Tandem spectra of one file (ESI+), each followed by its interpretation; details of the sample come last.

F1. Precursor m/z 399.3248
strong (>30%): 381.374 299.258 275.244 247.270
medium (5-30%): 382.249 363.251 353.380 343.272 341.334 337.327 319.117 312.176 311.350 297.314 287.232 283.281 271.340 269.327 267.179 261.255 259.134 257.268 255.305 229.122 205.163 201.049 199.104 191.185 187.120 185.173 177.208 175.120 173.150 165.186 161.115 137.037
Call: Ion formula C27H43O2+; adduct and structure open. A better scan would help confirm this. Much of the strong signal is not assigned to this ion. Observed at 1966 s.

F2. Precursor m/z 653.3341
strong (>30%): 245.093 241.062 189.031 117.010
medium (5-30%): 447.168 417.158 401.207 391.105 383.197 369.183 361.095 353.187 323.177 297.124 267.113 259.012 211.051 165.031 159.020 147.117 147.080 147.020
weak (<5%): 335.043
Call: Best ion formula, uncertain: C34H55O8P2+. Observed at 1983 s.

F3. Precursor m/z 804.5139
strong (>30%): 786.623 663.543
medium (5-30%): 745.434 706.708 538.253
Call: Best ion formula, uncertain: C45H75NO9P+. A better scan would help confirm this. Observed at 1880 s.

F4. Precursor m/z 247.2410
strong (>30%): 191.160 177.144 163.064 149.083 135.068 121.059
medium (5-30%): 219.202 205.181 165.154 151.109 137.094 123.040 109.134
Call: Ion formula C18H31+; adduct and structure open. A better scan would help confirm this. Much of the strong signal is not assigned to this ion. Observed at 1941 s.

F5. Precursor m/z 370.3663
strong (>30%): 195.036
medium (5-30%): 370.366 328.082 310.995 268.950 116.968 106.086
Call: Best ion formula, uncertain: C23H48NO2+. A better scan would help confirm this. Much of the strong signal is not assigned to this ion. Observed at 1917 s.

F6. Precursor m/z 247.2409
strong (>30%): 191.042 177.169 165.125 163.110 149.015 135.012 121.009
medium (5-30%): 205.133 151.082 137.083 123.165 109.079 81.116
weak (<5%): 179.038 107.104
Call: Ion formula C18H31+; adduct and structure open. A better scan would help confirm this. Much of the strong signal is not assigned to this ion. Observed at 1879 s.

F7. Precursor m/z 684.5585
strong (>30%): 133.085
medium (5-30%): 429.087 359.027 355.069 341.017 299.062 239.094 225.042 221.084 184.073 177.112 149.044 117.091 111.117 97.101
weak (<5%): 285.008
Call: Reads as siloxane background ion. Observed at 1944 s.

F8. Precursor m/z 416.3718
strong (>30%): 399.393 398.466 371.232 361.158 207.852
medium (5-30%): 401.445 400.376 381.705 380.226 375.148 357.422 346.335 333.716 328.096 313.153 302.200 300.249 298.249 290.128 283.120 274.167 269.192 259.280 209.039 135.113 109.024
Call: Best ion formula, uncertain: C24H50NO4+. Observed at 1948 s.

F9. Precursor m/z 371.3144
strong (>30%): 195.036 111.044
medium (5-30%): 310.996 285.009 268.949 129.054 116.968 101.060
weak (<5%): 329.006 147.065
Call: Ion formula C22H43O4+; adduct and structure open. Much of the strong signal is not assigned to this ion. Observed at 1984 s.

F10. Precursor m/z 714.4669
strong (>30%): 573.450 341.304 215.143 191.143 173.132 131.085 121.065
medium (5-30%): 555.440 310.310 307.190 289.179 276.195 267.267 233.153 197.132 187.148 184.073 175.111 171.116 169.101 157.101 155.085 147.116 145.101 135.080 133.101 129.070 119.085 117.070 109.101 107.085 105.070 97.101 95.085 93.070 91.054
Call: Mass differences fit C2H8NO4P to 573.450. Best ion formula, uncertain: C38H69NO9P+. Observed at 1904 s.

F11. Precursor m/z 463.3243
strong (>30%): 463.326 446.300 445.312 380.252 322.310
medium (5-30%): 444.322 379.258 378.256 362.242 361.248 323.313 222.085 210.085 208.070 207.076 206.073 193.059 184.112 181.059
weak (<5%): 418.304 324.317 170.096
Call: Mass differences fit NH3 to 446.300. Tentative formulas, best first: C23H44N4NaO4+ (score 0.22, explains 89%). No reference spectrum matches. Observed at 1962 s.

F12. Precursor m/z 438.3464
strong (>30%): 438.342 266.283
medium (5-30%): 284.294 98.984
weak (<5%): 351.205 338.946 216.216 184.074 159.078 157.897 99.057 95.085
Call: Small ions: 95.085 C7H11+. Tentative formulas, best first: C28H44N3O+ (score 0.28, explains 51%). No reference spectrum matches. Observed at 1900 s.

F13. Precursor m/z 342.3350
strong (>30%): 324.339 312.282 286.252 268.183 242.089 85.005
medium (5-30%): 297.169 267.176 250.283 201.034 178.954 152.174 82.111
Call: Best ion formula, uncertain: C21H44NO2+. Much of the strong signal is not assigned to this ion. Observed at 1911 s.

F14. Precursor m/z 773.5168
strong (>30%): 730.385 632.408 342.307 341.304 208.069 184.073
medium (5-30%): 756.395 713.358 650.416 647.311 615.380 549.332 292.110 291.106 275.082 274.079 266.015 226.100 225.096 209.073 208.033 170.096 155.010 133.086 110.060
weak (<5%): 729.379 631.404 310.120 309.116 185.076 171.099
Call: Small ions: 170.096 C12H12N+, 133.086 C6H13O3+, 110.060 C6H8NO+. No confident formula. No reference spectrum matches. Observed at 1865 s.

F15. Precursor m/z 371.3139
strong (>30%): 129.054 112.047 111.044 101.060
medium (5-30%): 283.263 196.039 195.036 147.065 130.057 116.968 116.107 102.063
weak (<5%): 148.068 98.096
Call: Tentatively Di(2-ethylhexyl) adipate, CCCCC(CC)COC(=O)CCCCC(=O)OCC(CC)CCCC (C22H42O4, [M+H]+). Class: Fatty Acyls. Observed at 1958 s.
Structure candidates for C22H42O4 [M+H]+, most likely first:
  Di(2-ethylhexyl) adipate, CCCCC(CC)COC(=O)CCCCC(=O)OCC(CC)CCCC 70%
  Dioctyl adipate, CCCCCCCCOC(=O)CCCCC(=O)OCCCCCCCC 8%
  none of these 22%

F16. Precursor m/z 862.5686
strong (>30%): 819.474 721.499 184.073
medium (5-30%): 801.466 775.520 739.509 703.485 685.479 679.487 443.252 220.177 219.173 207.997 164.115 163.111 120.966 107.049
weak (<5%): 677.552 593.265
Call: Small ions: 163.111 C11H15O+, 107.049 C7H7O+. No confident formula. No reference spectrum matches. Observed at 1980 s.

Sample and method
Sample origin: Mus musculus
MS platform: LTQ Orbitrap Velos
Study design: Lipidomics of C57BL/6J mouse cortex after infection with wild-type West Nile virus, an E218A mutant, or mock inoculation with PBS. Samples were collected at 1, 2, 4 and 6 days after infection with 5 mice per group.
Treatment: West Nile virus E218A mutant
Method: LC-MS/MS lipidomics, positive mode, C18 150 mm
Time: 6 days
Extract: MPLEx chloroform/methanol, lipid phase
Strain: C57BL/6J
Material: brain cortex
Dataset: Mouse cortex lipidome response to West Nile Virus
Keywords: omics, lipidomics, WNV
